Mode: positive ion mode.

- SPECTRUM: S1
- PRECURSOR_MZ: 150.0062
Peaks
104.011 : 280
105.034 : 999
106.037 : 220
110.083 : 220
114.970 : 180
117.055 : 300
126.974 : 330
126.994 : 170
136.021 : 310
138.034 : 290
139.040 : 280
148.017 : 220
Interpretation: Precursor loses H2O + NH3 to 114.970. Observed at 2.0 min.

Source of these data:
Organism: Homo sapiens
Mass spectrometer: impact
Run details: material: feces; extract: ethanol-water (9:1); clinical group: healthy; time: day 24; method: C18 reverse phase, ESI positive, Maxis Impact HD
Dataset: Malawi Legume Study
Keywords: Stool, metabolomics
